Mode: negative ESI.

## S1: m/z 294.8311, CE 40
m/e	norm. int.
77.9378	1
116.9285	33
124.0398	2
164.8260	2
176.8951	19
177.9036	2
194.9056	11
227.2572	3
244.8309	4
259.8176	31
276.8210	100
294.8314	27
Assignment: Reads as inorganic or metal-containing ion. Elutes at 4.1 min.

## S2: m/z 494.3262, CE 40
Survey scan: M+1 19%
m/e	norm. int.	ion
58.0583	3
78.9590	13	O3P-
125.8271	4
152.9964	5	C3H6O5P-
238.0848	7	C8H17NO5P-
255.2333	100	C16H31O2-
353.1953	4
494.3253	24	C24H49NO7P- (precursor)
Assignment: C24H49NO7P-; most likely C24H50NO7P as [M-H]-. No structure assigned. Class: Glycerophospholipids. Elutes at 4.1 min.

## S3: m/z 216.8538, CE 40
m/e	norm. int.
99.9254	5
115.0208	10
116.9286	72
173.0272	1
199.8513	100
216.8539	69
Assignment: Reads as inorganic or metal-containing ion. Elutes at 4.2 min.

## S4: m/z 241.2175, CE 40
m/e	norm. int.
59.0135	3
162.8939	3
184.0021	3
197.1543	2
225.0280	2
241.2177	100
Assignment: C15H29O2-; most likely C15H30O2 as [M-H]-. No structure assigned. Elutes at 4.2 min.

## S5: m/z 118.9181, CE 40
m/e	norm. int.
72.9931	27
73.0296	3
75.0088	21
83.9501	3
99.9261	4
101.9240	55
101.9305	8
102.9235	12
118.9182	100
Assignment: Reads as inorganic or metal-containing ion. The spectrum may be mixed. Elutes at 4.2 min.

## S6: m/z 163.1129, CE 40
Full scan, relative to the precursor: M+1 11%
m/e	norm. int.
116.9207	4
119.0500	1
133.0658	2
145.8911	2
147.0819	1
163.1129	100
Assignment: C11H15O-; most likely C11H16O as [M-H]-. No structure assigned. Elutes at 4.2 min.

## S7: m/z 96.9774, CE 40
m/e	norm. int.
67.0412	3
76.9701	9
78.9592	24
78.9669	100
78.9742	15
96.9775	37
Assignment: Reads as inorganic or metal-containing ion. The spectrum may be mixed. Elutes at 4.2 min.

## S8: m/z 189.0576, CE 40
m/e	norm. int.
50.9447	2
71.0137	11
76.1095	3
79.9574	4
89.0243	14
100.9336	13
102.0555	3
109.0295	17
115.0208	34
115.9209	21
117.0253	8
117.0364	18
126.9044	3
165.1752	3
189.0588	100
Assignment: No confident formula. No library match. Elutes at 4.2 min.

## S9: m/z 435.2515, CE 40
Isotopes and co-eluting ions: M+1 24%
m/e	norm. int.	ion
51.9359	3
54.0229	2
59.9378	3
78.9590	63	O3P-
134.9845	4
152.9958	86	C3H6O5P-
179.0117	7	C5H8O5P-
229.2560	5
255.2331	100	C16H31O2- loss of C5H9O5P
277.1796	6
402.8423	4
435.2523	47	C21H40O7P- (precursor)
Assignment: C21H40O7P-; most likely C21H41O7P as [M-H]-. No structure assigned. Class: Glycerophospholipids. Elutes at 4.2 min.

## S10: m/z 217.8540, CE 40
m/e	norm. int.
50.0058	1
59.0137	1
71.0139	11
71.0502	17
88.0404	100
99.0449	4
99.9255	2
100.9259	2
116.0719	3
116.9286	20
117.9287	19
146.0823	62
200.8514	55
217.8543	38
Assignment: No confident formula. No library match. The spectrum may be mixed. Elutes at 4.2 min.

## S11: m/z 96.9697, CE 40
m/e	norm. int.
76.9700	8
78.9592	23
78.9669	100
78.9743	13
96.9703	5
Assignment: Reads as inorganic or metal-containing ion. The spectrum may be mixed. Elutes at 4.2 min.

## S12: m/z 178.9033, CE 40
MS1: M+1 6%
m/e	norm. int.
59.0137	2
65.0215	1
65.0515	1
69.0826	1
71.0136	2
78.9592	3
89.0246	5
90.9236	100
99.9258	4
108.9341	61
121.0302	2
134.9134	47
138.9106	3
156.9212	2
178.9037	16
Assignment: Reads as inorganic or metal-containing ion. Elutes at 4.2 min.

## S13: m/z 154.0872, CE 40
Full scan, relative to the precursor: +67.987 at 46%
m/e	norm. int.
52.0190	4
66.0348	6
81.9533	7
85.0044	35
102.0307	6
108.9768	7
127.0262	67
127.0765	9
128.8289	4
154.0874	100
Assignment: Neutral losses: HCN to 127.0765. No confident formula. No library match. Elutes at 4.2 min.

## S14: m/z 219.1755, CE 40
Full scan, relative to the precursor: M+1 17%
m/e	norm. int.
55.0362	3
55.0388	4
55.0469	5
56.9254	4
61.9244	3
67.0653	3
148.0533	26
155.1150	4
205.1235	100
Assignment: Tentative composition C15H23O-. Some main peaks are unassigned, so the spectrum may be mixed. Elutes at 4.2 min.

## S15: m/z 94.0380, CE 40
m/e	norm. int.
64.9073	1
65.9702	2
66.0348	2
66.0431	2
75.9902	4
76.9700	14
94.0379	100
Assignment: Neutral losses: CO to 66.0431. No confident formula. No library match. Elutes at 4.2 min.

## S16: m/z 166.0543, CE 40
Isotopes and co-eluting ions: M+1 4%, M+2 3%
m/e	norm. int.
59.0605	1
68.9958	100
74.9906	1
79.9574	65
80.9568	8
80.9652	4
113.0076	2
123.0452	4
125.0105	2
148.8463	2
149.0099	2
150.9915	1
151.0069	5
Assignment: Tentative composition C5H12NO3S-. This scan alone may not settle the call. Some main peaks are unassigned, so the spectrum may be mixed. Elutes at 4.2 min.

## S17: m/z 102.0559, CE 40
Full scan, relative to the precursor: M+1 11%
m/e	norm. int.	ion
70.0772	19
73.0296	63	C3H5O2- loss of CH3N
102.0561	100	C4H8NO2- (precursor)
Assignment: C4H8NO2-; most likely C4H9NO2 as [M-H]-. No structure assigned. This scan alone may not settle the call. Elutes at 4.2 min.

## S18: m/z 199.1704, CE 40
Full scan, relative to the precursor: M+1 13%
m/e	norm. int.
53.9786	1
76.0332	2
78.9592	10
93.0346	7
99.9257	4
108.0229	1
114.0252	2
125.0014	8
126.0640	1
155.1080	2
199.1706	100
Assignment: Tentative composition C12H23O2-. Elutes at 4.3 min.

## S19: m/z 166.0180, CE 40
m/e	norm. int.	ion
79.9574	100
80.9652	7	HO3S- loss of C4H7NO
106.9807	1
166.0201	11
Assignment: Tentatively N-Acetyltaurine, CC(=O)NCCS(=O)(=O)O (C4H9NO4S, [M-H]-). Class: Organic sulfonic acids and derivatives. The spectrum may be mixed. Elutes at 4.3 min.
Chance of each structure for C4H9NO4S [M-H]-: N-Acetyltaurine, CC(=O)NCCS(=O)(=O)O: 0.66; 2-(2-oxoethylamino)ethanesulfonic acid, O=CCNCCS(=O)(=O)O: 0.03; none of these: 0.31

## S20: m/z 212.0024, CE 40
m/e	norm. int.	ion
79.9574	100
80.9652	53	HO3S- loss of C8H5NO
92.0503	6	C6H6N- loss of C2O4S
99.9258	4
100.9335	4
110.0358	6
115.9205	7
132.0455	30	C8H6NO- (*Oc1c[nH]c2ccccc12)
153.0064	15
181.9660	10
212.0021	99	C8H6NO4S- (precursor)
Assignment: Likely Indoxyl sulfate, O=S(=O)(O)Oc1c[nH]c2ccccc12 (C8H7NO4S, [M-H]-). Class: Organic sulfuric acids and derivatives. Elutes at 4.3 min.
Chance of each structure for C8H7NO4S [M-H]-: Indoxyl sulfate, O=S(=O)(O)Oc1c[nH]c2ccccc12: 0.72; 3-hydroxyindole-1-sulfonic acid, O=S(=O)(O)n1cc(O)c2ccccc21: 0.03; none of these: 0.25

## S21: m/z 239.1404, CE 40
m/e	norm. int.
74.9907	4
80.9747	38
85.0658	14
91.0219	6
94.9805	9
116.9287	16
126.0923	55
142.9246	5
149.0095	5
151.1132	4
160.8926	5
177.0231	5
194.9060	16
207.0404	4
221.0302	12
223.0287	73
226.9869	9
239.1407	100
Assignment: No confident formula. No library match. Elutes at 4.3 min.

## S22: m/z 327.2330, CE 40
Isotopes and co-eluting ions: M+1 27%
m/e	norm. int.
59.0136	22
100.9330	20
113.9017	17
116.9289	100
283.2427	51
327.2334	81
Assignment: C22H31O2-; most likely C22H32O2 as [M-H]-. No structure assigned. Elutes at 4.3 min.

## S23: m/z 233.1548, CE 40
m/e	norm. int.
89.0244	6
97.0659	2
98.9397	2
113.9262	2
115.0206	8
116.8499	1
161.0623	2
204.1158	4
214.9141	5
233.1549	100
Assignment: Tentative composition C15H21O2-. Elutes at 4.3 min.

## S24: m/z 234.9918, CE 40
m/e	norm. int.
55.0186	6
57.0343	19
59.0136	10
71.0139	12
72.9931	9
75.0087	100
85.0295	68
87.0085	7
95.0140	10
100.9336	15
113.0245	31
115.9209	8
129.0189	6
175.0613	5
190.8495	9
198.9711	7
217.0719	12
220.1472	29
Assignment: Tentative formulas, best first: C7H7O7S- 0.77. If right, neutral C7H8O7S, [M-H]-. If C7H7O7S-: fragment formulas: 129.0189 C5H5O4-, 113.0245 C5H5O3-, 95.0140 C5H3O2-, 87.0085 C3H3O3-, 85.0295 C4H5O2-, 75.0087 C2H3O3-, 72.9931 C2HO3-, 71.0139 C3H3O2-, 59.0136 C2H3O2-, 57.0343 C3H5O-, 55.0186 C3H3O-. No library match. The spectrum may be mixed. Elutes at 4.3 min.

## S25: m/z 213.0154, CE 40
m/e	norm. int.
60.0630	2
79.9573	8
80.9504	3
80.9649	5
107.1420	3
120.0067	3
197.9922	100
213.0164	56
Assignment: C7H5N2O6-; most likely C7H6N2O6 as [M-H]-. No structure assigned. Elutes at 4.3 min.

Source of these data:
Acquired on: Thermo Q Exactive HF-X Orbitrap
Study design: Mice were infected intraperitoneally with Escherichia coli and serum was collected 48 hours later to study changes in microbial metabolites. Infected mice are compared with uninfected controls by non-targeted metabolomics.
Sample metadata: method: negative ion data-dependent MS/MS; run type: pooled QC; material: Blood (serum); chromatography: HILIC; SeQuant ZIC- pHILIC (150 x 2.1mm,5um)
Study: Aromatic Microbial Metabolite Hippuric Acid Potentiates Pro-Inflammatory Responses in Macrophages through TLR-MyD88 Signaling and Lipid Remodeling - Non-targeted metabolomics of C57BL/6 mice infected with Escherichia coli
